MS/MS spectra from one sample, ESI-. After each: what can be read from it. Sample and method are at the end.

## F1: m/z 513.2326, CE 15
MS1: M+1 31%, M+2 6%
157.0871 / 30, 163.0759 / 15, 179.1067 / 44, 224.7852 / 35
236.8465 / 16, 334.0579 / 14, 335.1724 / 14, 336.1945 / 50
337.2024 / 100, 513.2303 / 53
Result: Precursor loses C6H8O6 to 337.2024. Retention time: 5.1 min.

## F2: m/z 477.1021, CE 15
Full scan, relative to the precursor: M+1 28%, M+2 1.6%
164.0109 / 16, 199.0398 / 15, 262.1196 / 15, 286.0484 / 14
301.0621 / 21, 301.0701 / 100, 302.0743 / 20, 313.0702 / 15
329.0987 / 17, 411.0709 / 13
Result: Best ion formula, uncertain: C22H21O12-. Retention time: 5.1 min.
Ranked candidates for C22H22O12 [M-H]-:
Hesperetin 7-O-glucuronide, COc1ccc(C2CC(=O)c3c(O)cc(OC4OC(C(=O)O)C(O)C(O)C4O)cc3O2)cc1O 0.11
COc1c(OC2OC(C(=O)O)C(O)C(O)C2O)cc(O)c2c1OC(c1ccc(O)cc1)CC2=O 0.07
COc1ccc(C=CC(=O)c2c(O)cc(O)cc2OC2OC(C(=O)O)C(O)C(O)C2O)cc1O 0.04
COc1c(OC2OC(C(=O)O)C(O)C(O)C2O)cc2c(c1O)C(=O)CC(c1ccc(O)cc1)O2 0.04
COc1c(OC2OC(C(=O)O)C(O)C(O)C2O)cc2c(c1O)C(=O)CC(c1ccccc1O)O2 0.03
something else 0.71
Assigned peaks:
411.0709 C21H15O9-
313.0702 C17H13O6-
301.0701 C16H13O6-
199.0398 C12H7O3-

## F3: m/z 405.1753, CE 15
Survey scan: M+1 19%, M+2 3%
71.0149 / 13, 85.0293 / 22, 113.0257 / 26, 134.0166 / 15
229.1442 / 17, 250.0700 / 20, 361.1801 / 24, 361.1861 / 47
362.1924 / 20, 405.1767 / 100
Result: Best ion formula, uncertain: C18H29O10-. Retention time: 5.0 min.
Assigned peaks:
405.1767 C18H29O10- precursor
361.1861 C17H29O8-
229.1442 C12H21O4-
113.0257 C5H5O3-
85.0293 C4H5O2-
71.0149 C3H3O2-

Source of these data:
Mass spectrometer: Waters SYNAPT G2-S
